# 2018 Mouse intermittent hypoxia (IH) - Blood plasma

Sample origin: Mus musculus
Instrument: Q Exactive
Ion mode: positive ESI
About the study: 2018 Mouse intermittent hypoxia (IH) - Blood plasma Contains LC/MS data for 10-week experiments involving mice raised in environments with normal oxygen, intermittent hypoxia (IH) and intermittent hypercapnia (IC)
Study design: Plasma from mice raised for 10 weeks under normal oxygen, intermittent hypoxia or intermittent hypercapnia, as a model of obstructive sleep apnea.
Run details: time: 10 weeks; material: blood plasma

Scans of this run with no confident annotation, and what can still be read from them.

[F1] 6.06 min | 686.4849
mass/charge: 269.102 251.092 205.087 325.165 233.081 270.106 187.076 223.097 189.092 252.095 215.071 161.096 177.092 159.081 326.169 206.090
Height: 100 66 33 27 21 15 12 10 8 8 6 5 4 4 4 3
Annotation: Likely formula C37H64O10 ([M+NH4]+, ion C37H68NO10+).
Peak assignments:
- 159.081 = C11H11O+
- 161.096 = C11H13O+
- 177.092 = C11H13O2+
- 187.076 = C12H11O2+
- 189.092 = C12H13O2+
- 205.087 = C12H13O3+
- 215.071 = C13H11O3+
- 223.097 = C12H15O4+
- 233.081 = C13H13O4+
- 251.092 = C13H15O5+
- 269.102 = C13H17O6+
- 325.165 = C17H25O6+

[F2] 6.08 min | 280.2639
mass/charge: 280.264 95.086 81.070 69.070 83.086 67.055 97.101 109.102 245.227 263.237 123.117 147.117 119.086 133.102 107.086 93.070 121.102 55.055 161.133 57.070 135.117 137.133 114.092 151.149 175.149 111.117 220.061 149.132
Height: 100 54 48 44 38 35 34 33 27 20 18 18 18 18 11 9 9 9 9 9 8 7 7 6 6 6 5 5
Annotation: Tentatively the lipid FA 18:2 amide (C18H33NO, [M+H]+).
Peak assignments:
- 55.055 = C4H7+
- 57.070 = C4H9+
- 67.055 = C5H7+
- 69.070 = C5H9+
- 81.070 = C6H9+
- 83.086 = C6H11+
- 93.070 = C7H9+
- 95.086 = C7H11+
- 97.101 = C7H13+
- 107.086 = C8H11+
- 109.102 = C8H13+
- 111.117 = C8H15+
- 114.092 = C6H12NO+
- 119.086 = C9H11+
- 121.102 = C9H13+
- 123.117 = C9H15+
- 133.102 = C10H13+
- 135.117 = C10H15+
- 137.133 = C10H17+
- 147.117 = C11H15+
- 149.132 = C11H17+
- 151.149 = C11H19+
- 245.227 = C18H29+ loss of H2O + NH3
- 263.237 = C18H31O+ loss of NH3
- 280.264 = C18H34NO+ precursor

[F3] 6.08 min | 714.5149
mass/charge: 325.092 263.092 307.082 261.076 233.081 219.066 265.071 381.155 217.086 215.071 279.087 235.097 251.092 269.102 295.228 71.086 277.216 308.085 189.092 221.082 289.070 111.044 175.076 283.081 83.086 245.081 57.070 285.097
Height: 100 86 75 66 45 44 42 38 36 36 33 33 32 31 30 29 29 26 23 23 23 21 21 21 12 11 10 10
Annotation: By mass alone: 111.044 C6H7O2+, 83.086 C6H11+, 71.086 C5H11+, 57.070 C4H9+.

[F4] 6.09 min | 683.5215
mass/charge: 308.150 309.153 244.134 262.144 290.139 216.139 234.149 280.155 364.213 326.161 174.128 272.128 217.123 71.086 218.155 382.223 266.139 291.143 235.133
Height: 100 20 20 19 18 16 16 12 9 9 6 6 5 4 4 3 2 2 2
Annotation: Best ion formula, uncertain: C38H71N2O8+.
Peak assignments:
- 71.086 = C5H11+
- 174.128 = C12H16N+
- 216.139 = C14H18NO+
- 217.123 = C14H17O2+
- 234.149 = C14H20NO2+
- 244.134 = C15H18NO2+
- 262.144 = C15H20NO3+
- 272.128 = C16H18NO3+
- 280.155 = C15H22NO4+
- 290.139 = C16H20NO4+
- 308.150 = C16H22NO5+
- 326.161 = C16H24NO6+
- 364.213 = C20H30NO5+

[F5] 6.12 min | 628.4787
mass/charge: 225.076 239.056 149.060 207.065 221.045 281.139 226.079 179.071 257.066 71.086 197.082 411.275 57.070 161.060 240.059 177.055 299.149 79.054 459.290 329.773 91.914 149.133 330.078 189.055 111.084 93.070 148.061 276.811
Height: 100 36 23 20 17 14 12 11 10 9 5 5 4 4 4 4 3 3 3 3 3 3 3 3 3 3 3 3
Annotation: Best ion formula, uncertain: C35H66NO8+.
Peak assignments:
- 57.070 = C4H9+
- 71.086 = C5H11+
- 149.060 = C9H9O2+
- 161.060 = C10H9O2+
- 179.071 = C10H11O3+
- 197.082 = C10H13O4+
- 207.065 = C11H11O4+
- 221.045 = C11H9O5+
- 225.076 = C11H13O5+
- 239.056 = C11H11O6+
- 257.066 = C11H13O7+
- 281.139 = C15H21O5+
- 411.275 = C23H39O6+

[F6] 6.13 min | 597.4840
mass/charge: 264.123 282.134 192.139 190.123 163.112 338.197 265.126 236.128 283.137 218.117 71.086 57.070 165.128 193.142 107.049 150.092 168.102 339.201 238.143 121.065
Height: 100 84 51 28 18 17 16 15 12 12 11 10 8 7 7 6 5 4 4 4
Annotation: By mass alone: 165.128 C11H17O+, 163.112 C11H15O+, 150.092 C9H12NO+, 107.049 C7H7O+, 71.086 C5H11+, 57.070 C4H9+.

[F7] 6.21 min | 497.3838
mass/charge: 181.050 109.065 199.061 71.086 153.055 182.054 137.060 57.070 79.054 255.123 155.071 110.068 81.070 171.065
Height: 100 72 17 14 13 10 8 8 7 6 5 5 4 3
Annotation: Best ion formula, uncertain: C29H53O6+.
Ranked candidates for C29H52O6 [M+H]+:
- 2,3-bis(decoxycarbonyl)cyclohexane-1-carboxylic acid, CCCCCCCCCCOC(=O)C1CCCC(C(=O)O)C1C(=O)OCCCCCCCCCC, p=0.04
- CC(C)CCCCCCCOC(=O)C1CCCC(C(=O)O)C1C(=O)OCCCCCCCC(C)C, p=0.04
- 2,6-bis(decoxycarbonyl)cyclohexane-1-carboxylic acid, CCCCCCCCCCOC(=O)C1CCCC(C(=O)OCCCCCCCCCC)C1C(=O)O, p=0.04
- CC(C)CCCCCCCOC(=O)C1CCC(C(=O)O)CC1C(=O)OCCCCCCCC(C)C, p=0.04
- other, p=0.84
Peak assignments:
- 57.070 = C4H9+
- 71.086 = C5H11+
- 79.054 = C6H7+
- 81.070 = C6H9+
- 109.065 = C7H9O+
- 137.060 = C8H9O2+
- 153.055 = C8H9O3+
- 155.071 = C8H11O3+
- 181.050 = C9H9O4+
- 199.061 = C9H11O5+
- 255.123 = C13H19O5+

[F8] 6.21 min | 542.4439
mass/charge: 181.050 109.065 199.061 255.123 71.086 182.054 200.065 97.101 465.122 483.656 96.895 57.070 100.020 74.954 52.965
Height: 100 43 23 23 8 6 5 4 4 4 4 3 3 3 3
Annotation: By mass alone: 109.065 C7H9O+, 71.086 C5H11+.

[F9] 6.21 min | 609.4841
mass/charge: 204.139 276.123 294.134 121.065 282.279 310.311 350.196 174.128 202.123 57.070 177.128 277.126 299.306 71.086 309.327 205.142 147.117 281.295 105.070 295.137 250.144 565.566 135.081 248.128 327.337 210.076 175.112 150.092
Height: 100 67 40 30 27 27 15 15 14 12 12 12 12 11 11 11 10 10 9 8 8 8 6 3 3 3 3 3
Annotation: Candidate ion formulas, none certain: C35H65N2O6+ (score 0.65, explains 88%). Under C35H65N2O6+: fragment formulas: 310.311 C20H40NO+, 309.327 C20H41N2+, 299.306 C18H39N2O+, 294.134 C15H20NO5+, 282.279 C18H36NO+, 281.295 C18H37N2+, 276.123 C15H18NO4+, 250.144 C14H20NO3+, 204.139 C13H18NO+, 202.123 C13H16NO+, 177.128 C12H17O+, 174.128 C12H16N+, 147.117 C11H15+, 135.081 C9H11O+, 121.065 C8H9O+, 105.070 C8H9+, 71.086 C5H11+, 57.070 C4H9+.

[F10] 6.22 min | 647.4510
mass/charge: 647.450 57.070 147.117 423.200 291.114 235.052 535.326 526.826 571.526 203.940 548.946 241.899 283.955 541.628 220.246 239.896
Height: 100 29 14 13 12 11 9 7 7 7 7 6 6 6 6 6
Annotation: By mass alone: 147.117 C11H15+, 57.070 C4H9+.

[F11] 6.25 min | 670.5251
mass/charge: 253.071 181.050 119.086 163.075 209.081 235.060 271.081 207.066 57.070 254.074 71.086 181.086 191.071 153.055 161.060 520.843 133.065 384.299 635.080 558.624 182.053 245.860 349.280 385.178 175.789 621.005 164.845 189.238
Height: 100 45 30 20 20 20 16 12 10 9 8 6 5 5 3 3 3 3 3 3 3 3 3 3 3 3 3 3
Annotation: By mass alone: 119.086 C9H11+, 71.086 C5H11+, 57.070 C4H9+.

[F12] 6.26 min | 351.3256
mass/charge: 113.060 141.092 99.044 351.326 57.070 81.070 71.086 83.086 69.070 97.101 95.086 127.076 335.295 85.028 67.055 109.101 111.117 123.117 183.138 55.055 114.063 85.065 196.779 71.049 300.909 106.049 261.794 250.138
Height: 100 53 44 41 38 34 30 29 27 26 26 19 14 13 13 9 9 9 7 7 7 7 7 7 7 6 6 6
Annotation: Likely formula C23H42O2 ([M+H]+, ion C23H43O2+).
Peak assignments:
- 55.055 = C4H7+
- 57.070 = C4H9+
- 67.055 = C5H7+
- 69.070 = C5H9+
- 71.049 = C4H7O+
- 71.086 = C5H11+
- 81.070 = C6H9+
- 83.086 = C6H11+
- 85.028 = C4H5O2+
- 85.065 = C5H9O+
- 95.086 = C7H11+
- 97.101 = C7H13+
- 99.044 = C5H7O2+
- 109.101 = C8H13+
- 111.117 = C8H15+
- 113.060 = C6H9O2+
- 123.117 = C9H15+
- 127.076 = C7H11O2+
- 141.092 = C8H13O2+
- 183.138 = C11H19O2+
- 335.295 = C22H39O2+ loss of CH4
- 351.326 = C23H43O2+ precursor

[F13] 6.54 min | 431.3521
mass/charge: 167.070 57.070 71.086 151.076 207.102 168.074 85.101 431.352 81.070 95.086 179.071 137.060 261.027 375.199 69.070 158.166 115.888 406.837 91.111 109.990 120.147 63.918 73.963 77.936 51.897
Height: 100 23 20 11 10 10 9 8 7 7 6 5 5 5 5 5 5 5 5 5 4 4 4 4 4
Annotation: Best ion formula, uncertain: C28H47O3+.
Peak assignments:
- 57.070 = C4H9+
- 69.070 = C5H9+
- 71.086 = C5H11+
- 81.070 = C6H9+
- 85.101 = C6H13+
- 95.086 = C7H11+
- 137.060 = C8H9O2+
- 151.076 = C9H11O2+
- 167.070 = C9H11O3+
- 179.071 = C10H11O3+
- 207.102 = C12H15O3+
- 431.352 = C28H47O3+ precursor

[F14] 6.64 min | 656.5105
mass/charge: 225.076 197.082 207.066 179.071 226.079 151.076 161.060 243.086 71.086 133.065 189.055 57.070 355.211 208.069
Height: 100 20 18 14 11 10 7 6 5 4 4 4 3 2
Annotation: Likely formula C37H66O8 ([M+NH4]+, ion C37H70NO8+). Likely class: Carboxylic acids and derivatives.
Peak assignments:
- 71.086 = C5H11+
- 133.065 = C9H9O+
- 151.076 = C9H11O2+
- 161.060 = C10H9O2+
- 179.071 = C10H11O3+
- 197.082 = C10H13O4+
- 207.066 = C11H11O4+
- 225.076 = C11H13O5+
- 243.086 = C11H15O6+

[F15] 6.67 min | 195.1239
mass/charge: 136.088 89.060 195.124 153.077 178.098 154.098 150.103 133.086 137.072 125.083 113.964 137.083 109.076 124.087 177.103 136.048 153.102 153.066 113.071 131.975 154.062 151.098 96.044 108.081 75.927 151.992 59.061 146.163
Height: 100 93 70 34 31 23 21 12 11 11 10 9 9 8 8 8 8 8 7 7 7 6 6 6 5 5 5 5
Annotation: Best ion formula, uncertain: C9H15N4O+. Another ion of the same compound would help confirm this.
Peak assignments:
- 59.061 = C2H7N2+
- 96.044 = C5H6NO+ loss of C4H9N3
- 108.081 = C7H10N+ loss of C2H5N3O
- 109.076 = C6H9N2+ loss of C3H6N2O
- 113.071 = C5H9N2O+ loss of C4H6N2
- 124.087 = C6H10N3+ loss of C3H5NO
- 125.083 = C5H9N4+ loss of C4H6O
- 136.088 = C7H10N3+ loss of C2H5NO
- 137.072 = C7H9N2O+ loss of C2H6N2
- 137.083 = C6H9N4+ loss of C3H6O
- 150.103 = C8H12N3+ loss of CH3NO
- 151.098 = C7H11N4+ loss of C2H4O
- 153.077 = C6H9N4O+ loss of C3H6
- 153.102 = C8H13N2O+ loss of CH2N2
- 154.098 = C7H12N3O+ loss of C2H3N
- 178.098 = C9H12N3O+ loss of NH3
- 195.124 = C9H15N4O+ precursor

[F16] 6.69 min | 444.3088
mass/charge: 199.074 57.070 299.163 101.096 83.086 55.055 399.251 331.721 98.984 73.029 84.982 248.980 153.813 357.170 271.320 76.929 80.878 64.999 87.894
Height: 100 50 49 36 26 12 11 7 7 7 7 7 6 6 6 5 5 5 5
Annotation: Likely formula C20H43O7P ([M+NH4]+, ion C20H47NO7P+).
Peak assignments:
- 55.055 = C4H7+
- 57.070 = C4H9+
- 73.029 = C3H5O2+
- 83.086 = C6H11+
- 98.984 = H4O4P+
- 101.096 = C6H13O+
- 199.074 = C6H16O5P+
- 299.163 = C12H28O6P+
- 399.251 = C18H40O7P+ loss of C2H7N

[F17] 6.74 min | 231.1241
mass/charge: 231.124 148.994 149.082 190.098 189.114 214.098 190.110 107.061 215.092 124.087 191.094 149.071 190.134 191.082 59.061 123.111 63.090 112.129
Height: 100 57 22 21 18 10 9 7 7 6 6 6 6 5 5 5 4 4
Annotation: Best ion formula, uncertain: C12H15N4O+. The call may need more than this one scan.
Peak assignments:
- 59.061 = C2H7N2+
- 107.061 = C6H7N2+
- 124.087 = C6H10N3+
- 149.071 = C8H9N2O+ loss of C4H6N2
- 149.082 = C7H9N4+ loss of C5H6O
- 189.114 = C10H13N4+ loss of C2H2O
- 190.098 = C10H12N3O+ loss of C2H3N
- 190.110 = C11H14N2O+•
- 191.094 = C9H11N4O+ loss of C3H4
- 214.098 = C12H12N3O+ loss of NH3
- 215.092 = C11H11N4O+ loss of CH4
- 231.124 = C12H15N4O+ precursor

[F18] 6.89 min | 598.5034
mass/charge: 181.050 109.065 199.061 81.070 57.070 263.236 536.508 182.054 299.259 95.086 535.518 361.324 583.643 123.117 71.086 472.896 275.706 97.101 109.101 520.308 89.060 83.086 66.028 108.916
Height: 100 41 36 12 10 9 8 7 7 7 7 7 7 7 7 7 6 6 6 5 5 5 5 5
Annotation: By mass alone: 123.117 C9H15+, 109.101 C8H13+, 109.065 C7H9O+, 97.101 C7H13+, 95.086 C7H11+, 89.060 C4H9O2+, 81.070 C6H9+, 71.086 C5H11+, 57.070 C4H9+.

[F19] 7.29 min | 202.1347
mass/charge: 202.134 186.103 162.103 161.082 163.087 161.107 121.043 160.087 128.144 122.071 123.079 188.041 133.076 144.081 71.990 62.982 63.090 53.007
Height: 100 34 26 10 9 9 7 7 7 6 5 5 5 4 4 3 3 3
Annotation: Neutral losses: C3H6 to 160.087. By mass alone: 162.103 C9H12N3+, 161.107 C10H13N2+, 160.087 C9H10N3+, 144.081 C10H10N+, 133.076 C8H9N2+, 128.144 C8H18N+, 122.071 C6H8N3+.
